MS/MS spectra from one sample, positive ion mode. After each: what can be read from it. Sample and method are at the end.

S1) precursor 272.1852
+++ [>30%]: 132.1019 [C6H14NO2+ (C8H12O2 lost)] 116.0707 [C5H10NO2+ (C9H16O2 lost)] 86.0969 [C5H12N+ (C9H14O4 lost)] | ++ [5-30%]: 133.1062 128.1071 [C7H14NO+ (C7H12O3 lost)] 123.0805 [C8H11O+ (C6H15NO3 lost)] 95.0860 [C7H11+ (C7H15NO4 lost)] 81.0705 [C6H9+ (C8H17NO4 lost)] 70.0658 [C4H8N+] | + [<5%]: 117.0738
ID: Likely formula C14H25NO4 ([M+H]+, ion C14H26NO4+). Class: Carboxylic acids and derivatives. Eluted at 2.3 min.

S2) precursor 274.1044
+++ [>30%]: 274.1045 [C13H17NNaO4+ (precursor)] 132.1018 [C6H14NO2+ (C7H3NaO2 lost)] 86.0970 [C5H12N+ (C8H5NaO4 lost)] | ++ [5-30%]: 146.1172 133.1057 123.0805 [C8H11O+ (C5H6NNaO3 lost)] 101.0599 [C5H9O2+ (C8H8NNaO2 lost)] 95.0858 [C7H11+ (C6H6NNaO4 lost)] 81.0704 [C6H9+ (C7H8NNaO4 lost)] 71.0497 [C4H7O+]
ID: Likely CCOC(=O)C(Cc1ccc(O)cc1)NC(C)=O (C13H17NO4, [M+Na]+). This ion alone may not settle the call. Eluted at 2.4 min.

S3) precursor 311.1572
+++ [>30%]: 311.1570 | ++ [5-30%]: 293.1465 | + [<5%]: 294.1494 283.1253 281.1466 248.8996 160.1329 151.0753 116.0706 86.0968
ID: Ion formula C13H24N2NaO5+; adduct and structure open. This ion alone may not settle the call. Eluted at 2.4 min.

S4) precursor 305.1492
+++ [>30%]: 116.0708 [C5H10NO2+ (C11H11NO2 lost)] | ++ [5-30%]: 209.1169 [C12H17O3+ (C4H4N2O lost)] 162.0911 [C10H12NO+ (C6H9NO3 lost)] 120.0809 [C8H10N+ (C8H11NO4 lost)] 70.0658 [C4H8N+] | + [<5%]: 269.1380 223.1326 [C13H19O3+ (C3H2N2O lost)] 153.0544 117.0741
ID: Likely CC(=O)NC(Cc1ccccc1)C(=O)N1CCCC1C(=O)O or a close isomer (C16H20N2O4, [M+H]+). Class: Carboxylic acids and derivatives. Eluted at 2.5 min.
Ranked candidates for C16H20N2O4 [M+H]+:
- 0.74 CC(=O)NC(Cc1ccccc1)C(=O)N1CCCC1C(=O)O
- 0.26 other

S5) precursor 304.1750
+++ [>30%]: 116.0708 [C5H10NO2+ (C9H16O4 lost)] | ++ [5-30%]: 209.1170 [C12H17O3+ (C2H9NO3 lost)] 162.0911 [C10H12NO+ (C4H14O5 lost)] 120.0809 [C8H10N+ (C6H16O6 lost)] 70.0658 [C4H8N+] | + [<5%]: 269.1378 223.1327 [C13H19O3+ (CH7NO3 lost)] 153.0547 117.0741
ID: Tentative composition C14H26NO6+. Eluted at 2.5 min.

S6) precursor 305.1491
+++ [>30%]: 116.0708 [C5H10NO2+ (C11H11NO2 lost)] | ++ [5-30%]: 162.0911 [C10H12NO+ (C6H9NO3 lost)] 120.0809 [C8H10N+ (C8H11NO4 lost)] 70.0658 [C4H8N+] | + [<5%]: 148.0966 128.1069 117.0741
ID: Likely CC(=O)NC(Cc1ccccc1)C(=O)N1CCCC1C(=O)O or a close isomer (C16H20N2O4, [M+H]+). Eluted at 2.6 min.
Ranked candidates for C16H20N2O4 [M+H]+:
- 0.75 CC(=O)NC(Cc1ccccc1)C(=O)N1CCCC1C(=O)O
- 0.25 other

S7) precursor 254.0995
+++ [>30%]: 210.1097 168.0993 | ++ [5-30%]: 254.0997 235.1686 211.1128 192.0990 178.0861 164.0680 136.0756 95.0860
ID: Losses from the precursor: CO2 to 210.1097, C3H2O3 to 168.0993. By mass alone: 95.0860 C7H11+. No confident formula. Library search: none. Eluted at 2.6 min.

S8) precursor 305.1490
+++ [>30%]: 116.0707 [C5H10NO2+ (C11H11NO2 lost)] | ++ [5-30%]: 162.0911 [C10H12NO+ (C6H9NO3 lost)] 148.0966 [C6H14NO3+ (C10H7NO lost)] 130.0863 [C6H12NO2+ (C10H9NO2 lost)] 128.1070 [C7H14NO+ (C9H7NO3 lost)] 120.0809 [C8H10N+ (C8H11NO4 lost)] 117.0742 86.0969 [C5H12N+] 74.0607 [C3H8NO+] 70.0658 [C4H8N+]
ID: Likely CC(=O)NC(Cc1ccccc1)C(=O)N1CCCC1C(=O)O or a close isomer (C16H20N2O4, [M+H]+). Class: Carboxylic acids and derivatives. Eluted at 2.6 min.
Ranked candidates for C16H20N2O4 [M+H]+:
- 0.72 CC(=O)NC(Cc1ccccc1)C(=O)N1CCCC1C(=O)O
- 0.28 other

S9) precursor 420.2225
+++ [>30%]: 265.1430 219.1377 [C14H19O2+] 217.1218 [C14H17O2+] 69.0706 [C5H9+] | ++ [5-30%]: 339.1114 235.1325 231.1379 193.0852 [C11H13O3+] 149.0957 [C10H13O+] 86.0970
ID: Tentative composition C19H34NO9+. Eluted at 2.8 min.

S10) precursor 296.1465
+++ [>30%]: 296.1461 [C13H23NNaO5+ (precursor)] 182.0786 [C7H13NNaO3+ (C6H10O2 lost)] 120.0445 [C7H6NO+ (C6H17NaO4 lost)] | ++ [5-30%]: 183.0822 161.0708 150.0912 [C9H12NO+ (C4H11NaO4 lost)] | + [<5%]: 189.0658 148.0388 137.0569 107.0495
ID: Likely formula C13H23NO5 ([M+Na]+, ion C13H23NNaO5+). Eluted at 2.8 min.

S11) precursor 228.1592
+++ [>30%]: 228.1592 [C12H22NO3+ (precursor)] 128.1070 [C7H14NO+ (C5H8O2 lost)] 101.0600 [C5H9O2+ (C7H13NO lost)] 86.0969 [C5H12N+ (C7H10O3 lost)] | ++ [5-30%]: 174.1120 [C8H16NO3+ (C4H6 lost)] 156.1017 [C8H14NO2+ (C4H8O lost)] 132.1017 [C6H14NO2+ (C6H8O lost)] 129.1106 121.1013 73.0654 [C4H9O+ (C8H13NO2 lost)]
ID: Likely formula C12H21NO3 ([M+H]+, ion C12H22NO3+). Eluted at 2.8 min.

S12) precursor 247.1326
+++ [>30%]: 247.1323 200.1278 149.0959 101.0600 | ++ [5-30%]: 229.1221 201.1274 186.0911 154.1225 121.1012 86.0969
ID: Losses from the precursor: H2O to 229.1221, CH2O2 to 201.1274. By mass alone: 154.1225 C9H16NO+, 149.0959 C10H13O+, 101.0600 C5H9O2+, 86.0969 C5H12N+. No confident formula. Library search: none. Eluted at 2.9 min.

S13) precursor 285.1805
+++ [>30%]: 144.1017 [C7H14NO2+ (C7H11NO2 lost)] | ++ [5-30%]: 145.1053 114.0915 [C6H12NO+ (C8H13NO3 lost)] 112.0758 [C6H10NO+ (C8H15NO3 lost)] 70.0658 [C4H8N+] | + [<5%]: 142.0861 140.0703 [C7H10NO2+ (C7H15NO2 lost)] 130.0862 86.0969 72.0815
ID: Tentatively CCOC(=O)C1CCCN1C(=O)C(NC(C)=O)C(C)C or a related isomer (C14H24N2O4, [M+H]+). Class: Carboxylic acids and derivatives. Eluted at 2.9 min.
Ranked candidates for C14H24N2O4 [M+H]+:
- 0.54 CCOC(=O)C1CCCN1C(=O)C(NC(C)=O)C(C)C
- 0.46 other

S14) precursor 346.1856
+++ [>30%]: 281.1378 [C15H21O5+ (CH7NO2 lost)] 235.1323 [C14H19O3+ (C2H9NO4 lost)] 203.1063 [C13H15O2+ (C3H13NO5 lost)] 193.0858 69.0706 [C5H9+] | ++ [5-30%]: 265.1431 [C15H21O4+ (CH7NO3 lost)] 217.1218 [C14H17O2+ (C2H11NO5 lost)] 175.0751 [C11H11O2+ (C5H17NO5 lost)] 147.0802 [C10H11O+ (C6H17NO6 lost)] 139.0752 [C8H11O2+]
ID: Tentative composition C16H28NO7+. Eluted at 2.9 min.

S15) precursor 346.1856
+++ [>30%]: 281.1378 235.1322 203.1063 [C13H15O2+ (C3H13NO5 lost)] 193.0853 172.1329 [C9H18NO2+ (C7H10O5 lost)] 163.0724 132.1018 86.0970 69.0706 [C5H9+] | ++ [5-30%]: 217.1215
ID: Tentative composition C16H28NO7+. Eluted at 3.0 min.

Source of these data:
Listed for the study as a whole: Alternaria sp. CIGOM4, Penicillium echinulatum CONTIG4, Biatriospora sp. CIGOM2, Penicillium sp. CIGOM10
Acquired on: Q Exactive Plus
Run details: extract: methanol-chloroform 1:1, defatted with hexane; material: fungal solid rice culture extract
Title: SELECTED DEEP SEA SEDIMENT FUNGI CIGOM 20211012
